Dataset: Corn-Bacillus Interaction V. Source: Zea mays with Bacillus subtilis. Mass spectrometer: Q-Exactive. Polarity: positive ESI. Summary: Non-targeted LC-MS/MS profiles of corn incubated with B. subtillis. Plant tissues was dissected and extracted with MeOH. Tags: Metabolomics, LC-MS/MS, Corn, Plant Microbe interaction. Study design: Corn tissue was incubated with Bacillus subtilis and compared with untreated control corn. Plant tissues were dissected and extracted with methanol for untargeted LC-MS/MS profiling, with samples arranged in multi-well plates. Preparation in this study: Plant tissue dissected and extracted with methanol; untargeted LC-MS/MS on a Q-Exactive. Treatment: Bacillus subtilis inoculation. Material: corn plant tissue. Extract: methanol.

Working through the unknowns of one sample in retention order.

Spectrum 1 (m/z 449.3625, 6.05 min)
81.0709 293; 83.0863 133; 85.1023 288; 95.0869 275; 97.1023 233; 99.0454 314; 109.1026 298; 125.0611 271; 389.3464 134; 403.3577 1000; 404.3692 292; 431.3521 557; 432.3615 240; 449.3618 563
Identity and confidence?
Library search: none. No formula scored well. Precursor loses H2O to 431.3521, CH2O2 to 403.3577. Low-mass fragments fit 83.0863 C6H11+.

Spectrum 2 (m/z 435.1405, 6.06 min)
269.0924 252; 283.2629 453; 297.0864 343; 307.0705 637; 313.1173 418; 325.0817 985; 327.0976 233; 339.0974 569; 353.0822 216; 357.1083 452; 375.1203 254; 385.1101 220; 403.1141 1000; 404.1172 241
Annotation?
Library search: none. No formula scored well. Precursor loses CH4O to 403.1141, C2H4O2 to 375.1203.

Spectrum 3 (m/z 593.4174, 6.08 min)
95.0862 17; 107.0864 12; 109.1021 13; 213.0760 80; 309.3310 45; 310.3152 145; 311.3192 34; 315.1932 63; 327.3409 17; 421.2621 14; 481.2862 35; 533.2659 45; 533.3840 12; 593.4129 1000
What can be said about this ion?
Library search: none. No formula scored well. Low-mass fragments fit 107.0864 C8H11+, 95.0862 C7H11+.

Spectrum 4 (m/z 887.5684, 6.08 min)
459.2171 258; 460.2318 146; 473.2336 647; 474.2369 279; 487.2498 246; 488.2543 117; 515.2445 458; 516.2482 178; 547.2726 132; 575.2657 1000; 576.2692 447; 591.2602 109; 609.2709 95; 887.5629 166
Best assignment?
Ion formula probably C55H75N4O6+. Estimated probability 0.68.
Peak formulas, by exact mass: 460.2318 C23H32N4O6+•; 547.2726 C34H35N4O3+; 575.2657 C35H35N4O4+; 591.2602 C35H35N4O5+; 609.2709 C35H37N4O6+; 887.5629 C55H75N4O6+ (precursor)

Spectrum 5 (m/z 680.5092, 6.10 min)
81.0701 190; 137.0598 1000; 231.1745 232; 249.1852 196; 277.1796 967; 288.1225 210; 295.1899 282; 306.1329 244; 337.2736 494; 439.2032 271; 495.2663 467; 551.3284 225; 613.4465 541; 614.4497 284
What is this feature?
Ion formula probably C39H70NO8+. Estimated probability 0.73.
Peak formulas, by exact mass: 81.0701 C6H9+; 137.0598 C8H9O2+; 231.1745 C16H23O+; 249.1852 C16H25O2+; 277.1796 C17H25O3+; 288.1225 C16H18NO4+; 295.1899 C17H27O4+; 306.1329 C16H20NO5+; 337.2736 C21H37O3+; 613.4465 C38H61O6+

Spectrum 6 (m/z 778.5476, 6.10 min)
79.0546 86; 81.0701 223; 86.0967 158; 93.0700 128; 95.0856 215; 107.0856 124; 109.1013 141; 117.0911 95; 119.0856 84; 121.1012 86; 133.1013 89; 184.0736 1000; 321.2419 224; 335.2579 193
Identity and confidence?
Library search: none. No formula scored well. Low-mass fragments fit 133.1013 C10H13+, 121.1012 C9H13+, 119.0856 C9H11+, 109.1013 C8H13+, 107.0856 C8H11+, 95.0856 C7H11+, 93.0700 C7H9+, 86.0967 C5H12N+, 81.0701 C6H9+, 79.0546 C6H7+.

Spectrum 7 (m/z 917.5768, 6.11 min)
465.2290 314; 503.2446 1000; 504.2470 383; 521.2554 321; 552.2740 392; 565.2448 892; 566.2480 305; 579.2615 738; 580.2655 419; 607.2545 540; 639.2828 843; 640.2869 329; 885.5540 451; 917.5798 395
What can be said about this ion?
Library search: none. No formula scored well. Precursor loses CH4O to 885.5540.

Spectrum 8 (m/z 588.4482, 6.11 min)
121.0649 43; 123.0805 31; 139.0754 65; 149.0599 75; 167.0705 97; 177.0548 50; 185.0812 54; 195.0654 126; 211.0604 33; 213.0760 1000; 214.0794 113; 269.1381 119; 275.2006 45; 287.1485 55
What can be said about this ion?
C32H62NO8+; most likely C32H58O8 as [M+NH4]+. No structure assigned. Class: Carboxylic acids and derivatives. Estimated probability 0.87.
Peak formulas, by exact mass: 121.0649 C8H9O+; 139.0754 C8H11O2+; 149.0599 C9H9O2+; 167.0705 C9H11O3+; 177.0548 C10H9O3+; 185.0812 C9H13O4+; 195.0654 C10H11O4+; 213.0760 C10H13O5+; 269.1381 C14H21O5+; 275.2006 C18H27O2+; 287.1485 C14H23O6+
Possible structures for C32H58O8 [M+NH4]+ (probability): tris(2-ethylhexyl) 2-acetyloxypropane-1,2,3-tricarboxylate, CCCCC(CC)COC(=O)CC(CC(=O)OCC(CC)CCCC)(OC(C)=O)C(=O)OCC(CC)CCCC, p=0.27; none of these, p=0.73
